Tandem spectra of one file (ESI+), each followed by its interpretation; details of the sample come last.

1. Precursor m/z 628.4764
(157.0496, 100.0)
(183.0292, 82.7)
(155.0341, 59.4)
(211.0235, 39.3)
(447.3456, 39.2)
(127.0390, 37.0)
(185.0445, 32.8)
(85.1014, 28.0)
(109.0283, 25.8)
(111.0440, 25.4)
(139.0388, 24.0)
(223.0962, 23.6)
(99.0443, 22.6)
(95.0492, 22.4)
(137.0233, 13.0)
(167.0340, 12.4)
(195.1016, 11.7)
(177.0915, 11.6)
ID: Low-mass fragments fit 99.0443 C5H7O2+, 95.0492 C6H7O+, 85.1014 C6H13+. Eluted at 395 s.

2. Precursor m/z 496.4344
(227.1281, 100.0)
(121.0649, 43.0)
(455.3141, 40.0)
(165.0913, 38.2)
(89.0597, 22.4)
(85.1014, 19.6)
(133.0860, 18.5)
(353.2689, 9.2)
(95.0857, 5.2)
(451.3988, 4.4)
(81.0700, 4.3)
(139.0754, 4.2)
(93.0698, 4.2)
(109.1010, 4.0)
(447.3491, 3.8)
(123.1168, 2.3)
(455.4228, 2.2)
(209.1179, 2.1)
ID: Low-mass fragments fit 133.0860 C6H13O3+, 121.0649 C8H9O+, 95.0857 C7H11+, 89.0597 C4H9O2+, 85.1014 C6H13+. Eluted at 376 s.

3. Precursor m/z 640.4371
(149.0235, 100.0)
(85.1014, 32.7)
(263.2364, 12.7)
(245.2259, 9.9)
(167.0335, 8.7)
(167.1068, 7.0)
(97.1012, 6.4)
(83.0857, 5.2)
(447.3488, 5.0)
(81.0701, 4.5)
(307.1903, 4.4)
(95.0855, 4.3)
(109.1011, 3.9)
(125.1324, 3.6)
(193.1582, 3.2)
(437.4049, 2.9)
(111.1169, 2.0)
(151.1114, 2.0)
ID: Low-mass fragments fit 97.1012 C7H13+, 85.1014 C6H13+, 83.0857 C6H11+. Formula candidates: C42H58NO4+ (score 0.45, explains 97%). Eluted at 386 s.

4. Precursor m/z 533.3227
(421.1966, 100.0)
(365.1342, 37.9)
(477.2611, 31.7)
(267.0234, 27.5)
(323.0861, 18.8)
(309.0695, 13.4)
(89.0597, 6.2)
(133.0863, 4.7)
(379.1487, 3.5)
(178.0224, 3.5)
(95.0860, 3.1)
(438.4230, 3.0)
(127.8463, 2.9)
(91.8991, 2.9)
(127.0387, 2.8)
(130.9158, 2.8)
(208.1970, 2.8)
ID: Neutral losses: C4H8 to 477.2611. Low-mass fragments fit 89.0597 C4H9O2+. Eluted at 387 s.

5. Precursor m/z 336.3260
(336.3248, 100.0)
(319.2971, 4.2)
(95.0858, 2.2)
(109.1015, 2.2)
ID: Tentative composition C22H42NO+. Estimated probability 0.52. Eluted at 378 s.
Peak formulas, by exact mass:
- 336.3248 C22H42NO+ precursor
- 109.1015 C8H13+
- 95.0858 C7H11+

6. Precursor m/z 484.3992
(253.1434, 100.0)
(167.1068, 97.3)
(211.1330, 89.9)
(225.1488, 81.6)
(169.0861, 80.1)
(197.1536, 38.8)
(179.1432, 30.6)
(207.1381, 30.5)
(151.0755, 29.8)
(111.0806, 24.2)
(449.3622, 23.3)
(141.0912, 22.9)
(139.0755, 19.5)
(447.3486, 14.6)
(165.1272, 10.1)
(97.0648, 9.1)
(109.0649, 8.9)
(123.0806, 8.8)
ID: Neutral losses: H2O + NH3 to 449.3622. Formula candidates: C28H54NO5+ (score 0.84, explains 97%). If C28H54NO5+: assigned ions: 449.3622 C28H49O4+, 253.1434 C14H21O4+, 225.1488 C13H21O3+, 211.1330 C12H19O3+, 207.1381 C13H19O2+, 197.1536 C12H21O2+, 179.1432 C12H19O+, 169.0861 C9H13O3+, 167.1068 C10H15O2+, 165.1272 C11H17O+, 151.0755 C9H11O2+, 141.0912 C8H13O2+, 139.0755 C8H11O2+, 123.0806 C8H11O+, 111.0806 C7H11O+, 109.0649 C7H9O+, 97.0648 C6H9O+. Eluted at 380 s.

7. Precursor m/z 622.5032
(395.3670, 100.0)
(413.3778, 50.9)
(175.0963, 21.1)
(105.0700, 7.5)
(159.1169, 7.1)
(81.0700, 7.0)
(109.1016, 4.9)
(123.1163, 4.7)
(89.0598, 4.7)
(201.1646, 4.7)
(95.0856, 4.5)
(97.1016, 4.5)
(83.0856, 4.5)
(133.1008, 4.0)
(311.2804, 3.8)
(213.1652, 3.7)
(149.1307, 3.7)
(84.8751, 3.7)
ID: Low-mass fragments fit 159.1169 C12H15+, 105.0700 C8H9+, 81.0700 C6H9+. Eluted at 382 s.

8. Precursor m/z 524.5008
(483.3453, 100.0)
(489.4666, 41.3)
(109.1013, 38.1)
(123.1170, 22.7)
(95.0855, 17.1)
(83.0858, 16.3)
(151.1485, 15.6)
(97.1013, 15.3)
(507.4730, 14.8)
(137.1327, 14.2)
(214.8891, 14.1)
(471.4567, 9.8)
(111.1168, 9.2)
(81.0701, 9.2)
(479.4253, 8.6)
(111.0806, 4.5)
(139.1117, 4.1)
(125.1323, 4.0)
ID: Neutral losses: NH3 to 507.4730. Low-mass fragments fit 151.1485 C11H19+, 137.1327 C10H17+, 123.1170 C9H15+, 111.1168 C8H15+, 109.1013 C8H13+, 97.1013 C7H13+, 95.0855 C7H11+, 83.0858 C6H11+, 81.0701 C6H9+. Eluted at 389 s.

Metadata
Organism: Amycolatopsis
Mass spectrometer: Q-Exactive
Preparation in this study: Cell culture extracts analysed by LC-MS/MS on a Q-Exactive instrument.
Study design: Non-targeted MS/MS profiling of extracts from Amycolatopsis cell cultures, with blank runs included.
Method: Q-Exactive LC-MS/MS
Material: cell culture extract
Dataset: Amycolatopsis Extracts
Tags: Amycolatopsis, LC-MS/MS, extracts
Accession: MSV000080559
